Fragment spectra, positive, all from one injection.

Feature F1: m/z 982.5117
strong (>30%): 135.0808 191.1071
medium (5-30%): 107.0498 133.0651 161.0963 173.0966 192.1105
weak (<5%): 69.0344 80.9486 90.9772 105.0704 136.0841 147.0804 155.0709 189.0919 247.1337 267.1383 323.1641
Small ions: 135.0808 C9H11O+, 107.0498 C7H7O+. Eluted at 167 s.

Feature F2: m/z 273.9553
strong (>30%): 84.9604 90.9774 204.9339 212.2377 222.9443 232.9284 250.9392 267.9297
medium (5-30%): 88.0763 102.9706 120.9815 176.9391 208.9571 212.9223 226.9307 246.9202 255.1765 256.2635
Likely inorganic or metal-containing ion. Estimated probability 0.80. Eluted at 167 s.

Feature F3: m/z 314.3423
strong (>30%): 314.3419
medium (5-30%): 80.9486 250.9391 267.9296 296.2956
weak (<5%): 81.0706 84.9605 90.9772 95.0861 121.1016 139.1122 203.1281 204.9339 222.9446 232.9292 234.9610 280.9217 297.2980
Small ions: 95.0861 C7H11+, 81.0706 C6H9+. Eluted at 169 s.

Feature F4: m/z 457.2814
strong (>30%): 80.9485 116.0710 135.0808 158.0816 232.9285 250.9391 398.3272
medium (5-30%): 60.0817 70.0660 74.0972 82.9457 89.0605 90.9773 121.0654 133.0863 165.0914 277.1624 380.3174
Small ions: 158.0816 C7H12NO3+, 135.0808 C9H11O+, 133.0863 C6H13O3+, 121.0654 C8H9O+, 116.0710 C5H10NO2+, 89.0605 C4H9O2+, 74.0972 C4H12N+, 70.0660 C4H8N+, 60.0817 C3H10N+. Eluted at 172 s.

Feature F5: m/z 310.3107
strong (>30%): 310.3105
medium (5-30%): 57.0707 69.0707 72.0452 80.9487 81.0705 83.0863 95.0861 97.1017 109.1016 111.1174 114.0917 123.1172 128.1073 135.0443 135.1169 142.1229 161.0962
Tentatively the lipid FA 20:1 amide (C20H39NO, [M+H]+). Estimated probability 0.60. Eluted at 182 s.
Annotated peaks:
- 57.0707 C4H9+
- 69.0707 C5H9+
- 72.0452 C3H6NO+
- 81.0705 C6H9+
- 83.0863 C6H11+
- 95.0861 C7H11+
- 97.1017 C7H13+
- 109.1016 C8H13+
- 111.1174 C8H15+
- 114.0917 C6H12NO+
- 128.1073 C7H14NO+
- 135.1169 C10H15+
- 142.1229 C8H16NO+
- 310.3105 C20H40NO+ (precursor)

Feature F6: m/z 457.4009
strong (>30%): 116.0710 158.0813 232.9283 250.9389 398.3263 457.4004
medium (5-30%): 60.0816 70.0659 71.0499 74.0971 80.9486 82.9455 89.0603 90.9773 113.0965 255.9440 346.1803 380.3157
Small ions: 116.0710 C5H10NO2+, 113.0965 C7H13O+, 89.0603 C4H9O2+, 74.0971 C4H12N+, 71.0499 C4H7O+, 70.0659 C4H8N+, 60.0816 C3H10N+. Eluted at 196 s.

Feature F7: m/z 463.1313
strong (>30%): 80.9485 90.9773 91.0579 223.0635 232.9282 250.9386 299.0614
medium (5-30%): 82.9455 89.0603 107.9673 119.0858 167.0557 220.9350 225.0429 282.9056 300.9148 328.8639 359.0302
Small ions: 119.0858 C9H11+, 89.0603 C4H9O2+. Eluted at 200 s.

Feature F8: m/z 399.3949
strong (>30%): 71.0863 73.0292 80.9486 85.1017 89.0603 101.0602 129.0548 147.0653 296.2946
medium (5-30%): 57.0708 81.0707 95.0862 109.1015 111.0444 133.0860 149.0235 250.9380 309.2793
Small ions: 111.0444 C6H7O2+, 109.1015 C8H13+, 101.0602 C5H9O2+, 95.0862 C7H11+, 89.0603 C4H9O2+, 85.1017 C6H13+, 81.0707 C6H9+, 73.0292 C3H5O2+, 71.0863 C5H11+, 57.0708 C4H9+. Eluted at 201 s.

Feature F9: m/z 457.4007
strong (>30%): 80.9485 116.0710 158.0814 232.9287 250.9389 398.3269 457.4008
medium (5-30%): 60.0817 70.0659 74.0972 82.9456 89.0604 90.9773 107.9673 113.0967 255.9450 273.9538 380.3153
Small ions: 116.0710 C5H10NO2+, 113.0967 C7H13O+, 89.0604 C4H9O2+, 74.0972 C4H12N+, 70.0659 C4H8N+, 60.0817 C3H10N+. Eluted at 226 s.

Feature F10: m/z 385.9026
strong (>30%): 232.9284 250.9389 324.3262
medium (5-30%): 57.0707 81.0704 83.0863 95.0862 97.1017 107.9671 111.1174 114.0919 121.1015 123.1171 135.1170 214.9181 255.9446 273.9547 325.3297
Likely inorganic or metal-containing ion. Estimated probability 0.80. Eluted at 231 s.

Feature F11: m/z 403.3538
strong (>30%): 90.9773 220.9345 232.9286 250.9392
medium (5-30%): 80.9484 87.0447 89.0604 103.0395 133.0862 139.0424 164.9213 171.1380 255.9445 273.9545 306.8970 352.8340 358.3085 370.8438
Small ions: 103.0395 C4H7O3+, 89.0604 C4H9O2+, 87.0447 C4H7O2+. Eluted at 236 s.

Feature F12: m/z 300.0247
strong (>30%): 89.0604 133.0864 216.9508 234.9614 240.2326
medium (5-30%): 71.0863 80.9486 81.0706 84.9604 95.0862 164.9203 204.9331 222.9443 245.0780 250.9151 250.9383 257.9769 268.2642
Small ions: 95.0862 C7H11+, 89.0604 C4H9O2+, 81.0706 C6H9+, 71.0863 C5H11+. Eluted at 236 s.

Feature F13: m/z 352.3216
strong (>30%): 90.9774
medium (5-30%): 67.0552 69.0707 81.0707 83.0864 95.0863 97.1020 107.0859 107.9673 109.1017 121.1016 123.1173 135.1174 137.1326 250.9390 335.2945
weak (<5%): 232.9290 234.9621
The ion is C22H42NO2+. Much of the strong signal is not assigned to this ion. Eluted at 252 s.

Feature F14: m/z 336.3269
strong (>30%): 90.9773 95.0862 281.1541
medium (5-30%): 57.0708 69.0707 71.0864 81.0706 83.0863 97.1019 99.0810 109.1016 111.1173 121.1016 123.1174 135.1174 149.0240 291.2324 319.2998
Tentative composition C22H42NO+. Estimated probability 0.72. Eluted at 252 s.
Annotated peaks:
- 57.0708 C4H9+
- 69.0707 C5H9+
- 71.0864 C5H11+
- 81.0706 C6H9+
- 83.0863 C6H11+
- 95.0862 C7H11+
- 97.1019 C7H13+
- 99.0810 C6H11O+
- 109.1016 C8H13+
- 111.1173 C8H15+
- 121.1016 C9H13+
- 135.1174 C10H15+
- 319.2998 C22H39O+

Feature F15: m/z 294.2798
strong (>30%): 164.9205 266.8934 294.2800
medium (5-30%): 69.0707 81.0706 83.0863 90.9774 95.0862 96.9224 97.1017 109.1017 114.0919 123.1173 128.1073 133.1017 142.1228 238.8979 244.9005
Small ions: 128.1073 C7H14NO+, 114.0919 C6H12NO+, 109.1017 C8H13+, 97.1017 C7H13+, 95.0862 C7H11+, 83.0863 C6H11+, 81.0706 C6H9+, 69.0707 C5H9+. Eluted at 267 s.

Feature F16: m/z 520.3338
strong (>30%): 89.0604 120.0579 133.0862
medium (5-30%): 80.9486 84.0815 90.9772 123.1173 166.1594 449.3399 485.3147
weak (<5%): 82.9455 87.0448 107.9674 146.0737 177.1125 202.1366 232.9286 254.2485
Tentative composition C22H50NO12+. Estimated probability 0.77. Eluted at 270 s.
Annotated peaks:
- 87.0448 C4H7O2+
- 89.0604 C4H9O2+
- 120.0579 C8H8O+•
- 133.0862 C6H13O3+
- 166.1594 C11H20N+
- 254.2485 C16H32NO+

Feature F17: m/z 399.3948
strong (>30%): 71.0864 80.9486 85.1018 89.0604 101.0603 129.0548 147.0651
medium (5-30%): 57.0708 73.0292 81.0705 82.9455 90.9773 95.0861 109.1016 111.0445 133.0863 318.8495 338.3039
Small ions: 133.0863 C6H13O3+, 111.0445 C6H7O2+, 109.1016 C8H13+, 101.0603 C5H9O2+, 95.0861 C7H11+, 89.0604 C4H9O2+, 85.1018 C6H13+, 81.0705 C6H9+, 73.0292 C3H5O2+, 71.0864 C5H11+, 57.0708 C4H9+. Eluted at 282 s.

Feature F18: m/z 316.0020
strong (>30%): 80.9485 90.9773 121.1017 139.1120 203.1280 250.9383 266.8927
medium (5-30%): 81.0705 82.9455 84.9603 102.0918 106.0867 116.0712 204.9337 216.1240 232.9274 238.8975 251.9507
Small ions: 106.0867 C4H12NO2+, 102.0918 C5H12NO+, 81.0705 C6H9+. Eluted at 284 s.

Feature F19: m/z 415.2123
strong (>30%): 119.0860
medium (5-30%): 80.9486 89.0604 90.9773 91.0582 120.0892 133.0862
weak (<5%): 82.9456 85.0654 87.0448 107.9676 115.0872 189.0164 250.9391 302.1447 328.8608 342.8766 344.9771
C24H31O6+; most likely C24H30O6 as [M+H]+. No structure assigned. Estimated probability 0.79. Eluted at 297 s.
Annotated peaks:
- 119.0860 C9H11+

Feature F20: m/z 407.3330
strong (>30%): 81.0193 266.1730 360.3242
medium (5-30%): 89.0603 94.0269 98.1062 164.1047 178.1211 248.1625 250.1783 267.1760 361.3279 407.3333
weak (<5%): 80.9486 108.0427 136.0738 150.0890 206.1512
Tentative composition C23H45NNaO3+. What was isolated is the M+1 isotope of that ion. Estimated probability 0.75. Eluted at 319 s.

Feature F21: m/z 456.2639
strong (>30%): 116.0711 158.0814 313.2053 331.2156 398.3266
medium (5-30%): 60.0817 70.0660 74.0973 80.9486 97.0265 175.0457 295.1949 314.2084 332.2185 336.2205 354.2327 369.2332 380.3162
Small ions: 116.0711 C5H10NO2+, 74.0973 C4H12N+, 70.0660 C4H8N+, 60.0817 C3H10N+. Eluted at 328 s.

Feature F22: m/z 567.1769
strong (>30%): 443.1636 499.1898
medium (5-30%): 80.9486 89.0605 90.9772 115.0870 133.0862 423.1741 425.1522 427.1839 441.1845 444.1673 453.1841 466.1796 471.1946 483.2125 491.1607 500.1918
Small ions: 115.0870 C5H11N2O+, 89.0605 C4H9O2+. Eluted at 330 s.

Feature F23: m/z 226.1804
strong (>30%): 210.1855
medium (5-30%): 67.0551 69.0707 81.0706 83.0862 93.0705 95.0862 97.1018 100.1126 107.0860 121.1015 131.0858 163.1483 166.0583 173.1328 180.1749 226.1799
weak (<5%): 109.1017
Tentative composition C13H24NO2+. Eluted at 334 s.

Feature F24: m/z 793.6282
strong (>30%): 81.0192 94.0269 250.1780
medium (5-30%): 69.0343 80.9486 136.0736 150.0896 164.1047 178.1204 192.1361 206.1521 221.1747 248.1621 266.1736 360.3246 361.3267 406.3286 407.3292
Small ions: 69.0343 C4H5O+. Eluted at 334 s.

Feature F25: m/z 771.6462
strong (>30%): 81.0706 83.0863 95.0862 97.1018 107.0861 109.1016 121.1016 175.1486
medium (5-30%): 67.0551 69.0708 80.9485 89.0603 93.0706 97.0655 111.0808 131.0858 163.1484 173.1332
Small ions: 173.1332 C13H17+, 163.1484 C12H19+, 131.0858 C10H11+, 121.1016 C9H13+, 111.0808 C7H11O+, 109.1016 C8H13+, 107.0861 C8H11+, 97.1018 C7H13+, 97.0655 C6H9O+, 95.0862 C7H11+, 93.0706 C7H9+, 89.0603 C4H9O2+, 83.0863 C6H11+, 81.0706 C6H9+, 69.0708 C5H9+, 67.0551 C5H7+. Eluted at 335 s.

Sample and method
Species: Mus musculus
MS platform: Q Exactive Plus
Treatment: imidacloprid
Strain: Neuro-2a
Material: cells
Title: Integrated non-targeted lipidomics and metabolomics analyses for fluctuations of neonicotinoids imidacloprid and acetamiprid on Neuro-2a cells
